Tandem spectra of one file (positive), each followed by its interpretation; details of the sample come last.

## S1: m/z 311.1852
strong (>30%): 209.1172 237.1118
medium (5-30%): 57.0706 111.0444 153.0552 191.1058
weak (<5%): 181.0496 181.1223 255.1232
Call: Ion C17H27O5+, likely [M+H]+ of C17H26O5; structure open. Retention 8.6 min.
Fragment ions: 57.0706 C4H9+ | 111.0444 C6H7O2+ | 153.0552 C8H9O3+ | 181.0496 C9H9O4+ | 209.1172 C12H17O3+ | 255.1232 C13H19O5+

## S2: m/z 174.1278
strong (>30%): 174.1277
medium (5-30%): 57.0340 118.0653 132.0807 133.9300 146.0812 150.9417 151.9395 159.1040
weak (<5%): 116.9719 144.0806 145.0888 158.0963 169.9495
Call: Likely 2,2,4-Trimethyl-1,2-dihydroquinoline, CC1=CC(C)(C)Nc2ccccc21 (C12H15N, [M+H]+). Retention 8.6 min.

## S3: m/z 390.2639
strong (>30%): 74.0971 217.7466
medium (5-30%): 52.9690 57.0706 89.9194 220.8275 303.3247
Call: Best ion formula, uncertain: C23H36NO4+. This scan alone may not settle the call. Retention 8.6 min.
Fragment ions: 57.0706 C4H9+ | 74.0971 C4H12N+

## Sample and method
Source given for the study: environmental samples
MS platform: Q Exactive
Study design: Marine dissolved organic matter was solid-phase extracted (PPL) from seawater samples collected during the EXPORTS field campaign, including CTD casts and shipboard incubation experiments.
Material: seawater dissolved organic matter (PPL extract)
Setting: CTD cast seawater
Method: LC-MS/MS positive mode, Q Exactive
Project: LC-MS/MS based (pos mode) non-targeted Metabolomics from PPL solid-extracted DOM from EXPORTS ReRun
Tags: dom, EXPORTS, Marine Metabolomics
